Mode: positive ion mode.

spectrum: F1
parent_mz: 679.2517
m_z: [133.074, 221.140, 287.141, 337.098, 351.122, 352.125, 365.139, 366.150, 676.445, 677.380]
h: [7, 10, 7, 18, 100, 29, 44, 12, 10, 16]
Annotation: Tentatively 2-(2-benzoyloxyethoxy)ethyl 4-methylbenzoate, Cc1ccc(C(=O)OCCOCCOC(=O)c2ccccc2)cc1 (C19H20O5, [2M+Na]+). Class: Benzene and substituted derivatives. Another ion of the same compound would help confirm this. It comes off at 5.1 min.
Peak formulas, by exact mass: 287.141: C19H20NaO+ | 351.122: C21H19O5+ | 365.139: C22H21O5+

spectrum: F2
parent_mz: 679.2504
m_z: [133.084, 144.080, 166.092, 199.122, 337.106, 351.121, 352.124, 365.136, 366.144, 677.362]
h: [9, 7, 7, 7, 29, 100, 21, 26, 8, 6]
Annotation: Best ion formula, uncertain: C38H40NaO10+. It comes off at 5.1 min.
Peak formulas, by exact mass: 351.121: C19H20NaO5+ | 365.136: C20H22NaO5+

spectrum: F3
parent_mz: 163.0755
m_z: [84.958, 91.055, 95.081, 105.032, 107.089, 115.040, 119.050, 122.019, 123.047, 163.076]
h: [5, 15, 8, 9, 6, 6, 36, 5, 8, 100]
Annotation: Composition C10H11O2+; not identified further. This scan alone may not settle the call. It comes off at 5.1 min.

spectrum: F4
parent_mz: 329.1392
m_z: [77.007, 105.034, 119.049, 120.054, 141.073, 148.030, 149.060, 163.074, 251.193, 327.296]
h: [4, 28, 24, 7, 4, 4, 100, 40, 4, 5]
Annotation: Ion C19H21O5+, likely [M+H]+ of C19H20O5; structure open. This scan alone may not settle the call. It comes off at 5.1 min.
Peak formulas, by exact mass: 105.034: C7H5O+ | 119.049: C8H7O+ | 149.060: C9H9O2+ (loss of C10H12O3) | 163.074: C10H11O2+ (loss of C9H10O3)

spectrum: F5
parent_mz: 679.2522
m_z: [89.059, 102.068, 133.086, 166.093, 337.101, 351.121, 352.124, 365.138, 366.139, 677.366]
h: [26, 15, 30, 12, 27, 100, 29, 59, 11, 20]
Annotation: Best ion formula, uncertain: C36H35N6O8+. It comes off at 5.1 min.
Peak formulas, by exact mass: 351.121: C17H15N6O3+

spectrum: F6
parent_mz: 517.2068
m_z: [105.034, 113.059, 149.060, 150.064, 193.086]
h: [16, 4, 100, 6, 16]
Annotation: Best ion formula, uncertain: C27H33O10+. Another ion of the same compound would help confirm this. It comes off at 5.1 min.
Peak formulas, by exact mass: 105.034: C7H5O+ | 149.060: C9H9O2+ | 193.086: C11H13O3+

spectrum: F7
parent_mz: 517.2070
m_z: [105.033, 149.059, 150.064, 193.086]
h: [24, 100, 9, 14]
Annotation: Best ion formula, uncertain: C27H33O10+. Another ion of the same compound would help confirm this. It comes off at 5.2 min.
Peak formulas, by exact mass: 105.033: C7H5O+ | 149.059: C9H9O2+ | 193.086: C11H13O3+

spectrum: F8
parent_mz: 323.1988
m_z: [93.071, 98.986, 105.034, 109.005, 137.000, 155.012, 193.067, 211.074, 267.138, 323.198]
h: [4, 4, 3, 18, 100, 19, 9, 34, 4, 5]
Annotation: Ion C15H32O5P+, likely [M+H]+ of C15H31O5P; structure open. This scan alone may not settle the call. It comes off at 5.2 min.
Peak formulas, by exact mass: 109.005: C2H6O3P+ | 137.000: C3H6O4P+ (loss of C12H26O) | 211.074: C7H16O5P+ (loss of C8H16) | 323.198: C15H32O5P+ precursor

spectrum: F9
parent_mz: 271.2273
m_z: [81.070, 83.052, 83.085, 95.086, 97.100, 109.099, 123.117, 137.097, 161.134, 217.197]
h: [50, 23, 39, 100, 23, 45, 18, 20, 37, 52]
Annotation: Best ion formula, uncertain: C16H31O3+. Some main peaks are unassigned, so the spectrum may be mixed. It comes off at 5.2 min.

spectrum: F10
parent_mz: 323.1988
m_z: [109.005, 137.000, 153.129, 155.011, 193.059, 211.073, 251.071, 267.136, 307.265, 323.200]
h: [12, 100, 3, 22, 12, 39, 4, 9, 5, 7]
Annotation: Likely butyl 3-dibutoxyphosphorylpropanoate, CCCCOC(=O)CCP(=O)(OCCCC)OCCCC (C15H31O5P, [M+H]+). Class: Organic phosphonic acids and derivatives. It comes off at 5.2 min.
Peak formulas, by exact mass: 109.005: C2H6O3P+ | 137.000: C3H6O4P+ (loss of C12H26O) | 155.011: C3H8O5P+ (loss of C12H24) | 211.073: C7H16O5P+ (loss of C8H16) | 267.136: C11H24O5P+ (loss of C4H8) | 323.200: C15H32O5P+ precursor
Candidates for C15H31O5P [M+H]+, with the chance of each: butyl 3-dibutoxyphosphorylpropanoate, CCCCOC(=O)CCP(=O)(OCCCC)OCCCC (71%) | not listed (29%)

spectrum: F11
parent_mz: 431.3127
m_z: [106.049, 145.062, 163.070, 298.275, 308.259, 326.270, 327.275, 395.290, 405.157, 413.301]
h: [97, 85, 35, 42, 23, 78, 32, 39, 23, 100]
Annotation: Best ion formula, uncertain: C22H43N2O6+. This scan alone may not settle the call. It comes off at 5.2 min.
Peak formulas, by exact mass: 106.049: C3H8NO3+ | 298.275: C18H36NO2+ (loss of C4H7NO4) | 308.259: C19H34NO2+ (loss of C3H9NO4) | 395.290: C22H39N2O4+ (loss of 2 H2O) | 413.301: C22H41N2O5+ (loss of H2O)

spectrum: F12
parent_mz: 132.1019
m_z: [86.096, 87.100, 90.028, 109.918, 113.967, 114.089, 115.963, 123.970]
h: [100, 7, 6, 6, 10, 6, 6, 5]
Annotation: Ion C6H14NO2+, likely [M+H]+ of C6H13NO2; structure open. Class: Carboxylic acids and derivatives. This scan alone may not settle the call. It comes off at 5.2 min.
Peak formulas, by exact mass: 86.096: C5H12N+ (loss of CH2O2)
Candidates for C6H13NO2 [M+H]+, with the chance of each: Leucine, CC(C)CC(N)C(=O)O (47%) | Isoleucine, CCC(C)C(N)C(=O)O (6%) | not listed (47%)

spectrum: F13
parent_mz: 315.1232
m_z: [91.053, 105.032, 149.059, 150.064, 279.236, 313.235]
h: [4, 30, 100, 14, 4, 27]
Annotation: Likely Diethylene glycol dibenzoate, O=C(OCCOCCOC(=O)c1ccccc1)c1ccccc1 (C18H18O5, [M+H]+). This scan alone may not settle the call. It comes off at 5.2 min.
Peak formulas, by exact mass: 105.032: C7H5O+ benzoyl | 149.059: C9H9O2+ (*CCOC(=O)c1ccccc1)
Candidates for C18H18O5 [M+H]+, with the chance of each: Diethylene glycol dibenzoate, O=C(OCCOCCOC(=O)c1ccccc1)c1ccccc1 (87%) | not listed (13%)

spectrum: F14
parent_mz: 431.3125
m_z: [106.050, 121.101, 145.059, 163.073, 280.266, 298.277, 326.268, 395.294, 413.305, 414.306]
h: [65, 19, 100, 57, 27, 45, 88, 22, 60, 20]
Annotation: Best ion formula, uncertain: C22H43N2O6+. This scan alone may not settle the call. It comes off at 5.3 min.

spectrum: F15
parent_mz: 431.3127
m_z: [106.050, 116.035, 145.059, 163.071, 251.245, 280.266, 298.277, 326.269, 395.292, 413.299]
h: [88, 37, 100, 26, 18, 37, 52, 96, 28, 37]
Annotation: Best ion formula, uncertain: C22H43N2O6+. This scan alone may not settle the call. It comes off at 5.3 min.

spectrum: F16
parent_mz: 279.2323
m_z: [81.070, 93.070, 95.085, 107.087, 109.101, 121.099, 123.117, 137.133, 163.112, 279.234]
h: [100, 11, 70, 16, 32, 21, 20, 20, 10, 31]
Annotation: Composition C18H31O2+; not identified further. This scan alone may not settle the call. It comes off at 5.3 min.
Peak formulas, by exact mass: 81.070: C6H9+ (loss of C12H22O2) | 93.070: C7H9+ (loss of C11H22O2) | 95.085: C7H11+ (loss of C11H20O2) | 109.101: C8H13+ (loss of C10H18O2) | 123.117: C9H15+ (loss of C9H16O2) | 137.133: C10H17+ (loss of C8H14O2) | 163.112: C11H15O+ (loss of C7H16O) | 279.234: C18H31O2+ precursor

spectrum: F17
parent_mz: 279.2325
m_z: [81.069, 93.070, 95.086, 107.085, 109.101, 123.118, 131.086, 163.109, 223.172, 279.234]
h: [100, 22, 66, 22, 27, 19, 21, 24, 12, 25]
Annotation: Likely the lipid FA 18:3 (C18H30O2, [M+H]+). It comes off at 5.3 min.
Peak formulas, by exact mass: 81.069: C6H9+ (loss of C12H22O2) | 93.070: C7H9+ (loss of C11H22O2) | 95.086: C7H11+ (loss of C11H20O2) | 107.085: C8H11+ (loss of C10H20O2) | 109.101: C8H13+ (loss of C10H18O2) | 123.118: C9H15+ (loss of C9H16O2) | 131.086: C10H11+ (loss of C8H20O2) | 279.234: C18H31O2+ precursor

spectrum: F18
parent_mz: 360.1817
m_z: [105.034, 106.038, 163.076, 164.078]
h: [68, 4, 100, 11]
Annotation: Likely Di(propylene glycol) dibenzoate, CC(COCC(C)OC(=O)c1ccccc1)OC(=O)c1ccccc1 or a close isomer (C20H22O5, [M+NH4]+). Class: Benzene and substituted derivatives. It comes off at 5.3 min.
Peak formulas, by exact mass: 105.034: C7H5O+ | 163.076: C10H11O2+ (loss of C10H15NO3)
Candidates for C20H22O5 [M+NH4]+, with the chance of each: Di(propylene glycol) dibenzoate, CC(COCC(C)OC(=O)c1ccccc1)OC(=O)c1ccccc1 (31%) | 2-(2-benzoyloxypropoxy)propyl benzoate, CC(COC(=O)c1ccccc1)OCC(C)OC(=O)c1ccccc1 (14%) | 2-(1-benzoyloxypropan-2-yloxy)propyl benzoate, CC(COC(=O)c1ccccc1)OC(C)COC(=O)c1ccccc1 (6%) | 3-(3-benzoyloxypropoxy)propyl benzoate, O=C(OCCCOCCCOC(=O)c1ccccc1)c1ccccc1 (4%) | not listed (45%)

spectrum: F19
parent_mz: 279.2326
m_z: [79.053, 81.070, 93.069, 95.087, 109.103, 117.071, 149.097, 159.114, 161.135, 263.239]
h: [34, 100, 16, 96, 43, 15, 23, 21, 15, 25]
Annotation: Best ion formula, uncertain: C18H31O2+. It comes off at 5.4 min.

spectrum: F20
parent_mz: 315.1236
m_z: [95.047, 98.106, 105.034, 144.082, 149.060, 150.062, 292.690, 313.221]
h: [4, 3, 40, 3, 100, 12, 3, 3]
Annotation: Tentatively Diethylene glycol dibenzoate, O=C(OCCOCCOC(=O)c1ccccc1)c1ccccc1 (C18H18O5, [M+H]+). Class: Benzene and substituted derivatives. This scan alone may not settle the call. It comes off at 5.4 min.
Peak formulas, by exact mass: 105.034: C7H5O+ | 149.060: C9H9O2+ (loss of C9H10O3)
Candidates for C18H18O5 [M+H]+, with the chance of each: Diethylene glycol dibenzoate, O=C(OCCOCCOC(=O)c1ccccc1)c1ccccc1 (68%) | not listed (32%)

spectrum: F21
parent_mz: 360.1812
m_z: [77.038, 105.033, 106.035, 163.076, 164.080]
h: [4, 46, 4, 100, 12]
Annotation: Likely Di(propylene glycol) dibenzoate, CC(COCC(C)OC(=O)c1ccccc1)OC(=O)c1ccccc1 or a close isomer (C20H22O5, [M+NH4]+). Class: Benzene and substituted derivatives. It comes off at 5.4 min.
Peak formulas, by exact mass: 77.038: C6H5+ | 105.033: C7H5O+ | 163.076: C10H11O2+ (loss of C10H15NO3)
Candidates for C20H22O5 [M+NH4]+, with the chance of each: Di(propylene glycol) dibenzoate, CC(COCC(C)OC(=O)c1ccccc1)OC(=O)c1ccccc1 (31%) | 2-(2-benzoyloxypropoxy)propyl benzoate, CC(COC(=O)c1ccccc1)OCC(C)OC(=O)c1ccccc1 (14%) | 2-(1-benzoyloxypropan-2-yloxy)propyl benzoate, CC(COC(=O)c1ccccc1)OC(C)COC(=O)c1ccccc1 (6%) | 3-(3-benzoyloxypropoxy)propyl benzoate, O=C(OCCCOCCCOC(=O)c1ccccc1)c1ccccc1 (4%) | not listed (45%)

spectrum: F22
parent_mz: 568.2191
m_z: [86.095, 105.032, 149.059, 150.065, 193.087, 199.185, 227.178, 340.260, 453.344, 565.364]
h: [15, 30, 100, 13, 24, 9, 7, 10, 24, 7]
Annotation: Composition C30H34NO10+; not identified further. This scan alone may not settle the call. It comes off at 5.4 min.

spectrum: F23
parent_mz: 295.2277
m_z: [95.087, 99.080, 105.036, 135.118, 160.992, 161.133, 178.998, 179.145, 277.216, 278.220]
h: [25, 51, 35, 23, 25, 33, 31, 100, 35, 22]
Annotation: Best ion formula, uncertain: C18H31O3+. It comes off at 5.4 min.

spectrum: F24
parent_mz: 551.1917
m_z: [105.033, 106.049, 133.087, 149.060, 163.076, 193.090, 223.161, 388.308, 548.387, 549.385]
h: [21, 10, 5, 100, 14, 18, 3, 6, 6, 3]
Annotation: Ion C30H31O10+, likely [M+H]+ of C30H30O10; structure open. Class: Benzene and substituted derivatives. This scan alone may not settle the call. It comes off at 5.4 min.
Peak formulas, by exact mass: 105.033: C7H5O+ | 149.060: C9H9O2+ | 163.076: C10H11O2+
Candidates for C30H30O10 [M+H]+, with the chance of each: O=C(OCCOCCOC(=O)c1ccccc1C(=O)OCCOCCOC(=O)c1ccccc1)c1ccccc1 (in silico) (19%) | not listed (81%)

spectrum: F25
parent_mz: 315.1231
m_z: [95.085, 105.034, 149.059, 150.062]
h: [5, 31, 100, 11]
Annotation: Tentatively Diethylene glycol dibenzoate, O=C(OCCOCCOC(=O)c1ccccc1)c1ccccc1 (C18H18O5, [M+H]+). Class: Benzene and substituted derivatives. This scan alone may not settle the call. It comes off at 5.4 min.
Peak formulas, by exact mass: 95.085: C7H11+ | 105.034: C7H5O+ | 149.059: C9H9O2+ (loss of C9H10O3)
Candidates for C18H18O5 [M+H]+, with the chance of each: Diethylene glycol dibenzoate, O=C(OCCOCCOC(=O)c1ccccc1)c1ccccc1 (68%) | not listed (32%)

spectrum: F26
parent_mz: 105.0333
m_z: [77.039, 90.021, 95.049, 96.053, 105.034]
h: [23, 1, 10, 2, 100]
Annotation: Ion C7H5O+, likely [M+H]+ of C7H4O; structure open. This scan alone may not settle the call. It comes off at 5.5 min.
Peak formulas, by exact mass: 77.039: C6H5+ (loss of CO) | 105.034: C7H5O+ precursor
Candidates for C7H4O [M+H]+, with the chance of each: bicyclo[3.1.0]hexa-1,3,5-triene-2-carbaldehyde, O=Cc1ccc2cc1-2 (12%) | bicyclo[2.2.1]hepta-1(6),3,5-trien-2-one, O=C1C=C2C=C=C1C2 (6%) | hept-1-en-3,5-diyn-1-one, CC#CC#CC=C=O (4%) | not listed (78%)

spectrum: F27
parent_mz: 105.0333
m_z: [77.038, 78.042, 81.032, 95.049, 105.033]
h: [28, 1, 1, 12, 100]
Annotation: Ion C7H5O+, likely [M+H]+ of C7H4O; structure open. This scan alone may not settle the call. It comes off at 5.5 min.
Peak formulas, by exact mass: 77.038: C6H5+ (loss of CO) | 105.033: C7H5O+ precursor
Candidates for C7H4O [M+H]+, with the chance of each: bicyclo[3.1.0]hexa-1,3,5-triene-2-carbaldehyde, O=Cc1ccc2cc1-2 (12%) | bicyclo[2.2.1]hepta-1(6),3,5-trien-2-one, O=C1C=C2C=C=C1C2 (6%) | hept-1-en-3,5-diyn-1-one, CC#CC#CC=C=O (4%) | not listed (78%)

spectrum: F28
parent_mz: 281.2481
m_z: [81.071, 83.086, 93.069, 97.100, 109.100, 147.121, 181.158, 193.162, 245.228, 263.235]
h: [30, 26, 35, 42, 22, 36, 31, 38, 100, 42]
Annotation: Composition C18H33O2+; not identified further. Some main peaks are unassigned, so the spectrum may be mixed. It comes off at 5.5 min.

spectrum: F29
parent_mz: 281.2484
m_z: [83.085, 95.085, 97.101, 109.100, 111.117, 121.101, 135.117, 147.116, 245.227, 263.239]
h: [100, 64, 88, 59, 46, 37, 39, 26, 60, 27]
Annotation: Ion C18H33O2+, likely [M+H]+ of C18H32O2; structure open. Class: Fatty Acyls. It comes off at 5.6 min.
Peak formulas, by exact mass: 83.085: C6H11+ (loss of C12H22O2) | 95.085: C7H11+ (loss of C11H22O2) | 97.101: C7H13+ (loss of C11H20O2) | 109.100: C8H13+ (loss of C10H20O2) | 111.117: C8H15+ (loss of C10H18O2) | 121.101: C9H13+ (loss of C9H20O2) | 135.117: C10H15+ (loss of C8H18O2) | 245.227: C18H29+ (loss of 2 H2O)

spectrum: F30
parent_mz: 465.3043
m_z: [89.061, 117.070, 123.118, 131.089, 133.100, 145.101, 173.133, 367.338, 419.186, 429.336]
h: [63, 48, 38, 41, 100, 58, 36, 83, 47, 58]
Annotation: Composition C27H45O4S+; not identified further. This scan alone may not settle the call. It comes off at 5.6 min.

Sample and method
Sample origin: Homo sapiens
Acquired on: maXis
Study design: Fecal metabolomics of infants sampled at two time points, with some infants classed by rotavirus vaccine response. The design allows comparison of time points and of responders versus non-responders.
Run details: material: stool; extract: ethanol extraction; recent antibiotic use: <6 months
Study: CMI - UVA Fecal Metabolomics 10.11.2018
Accession: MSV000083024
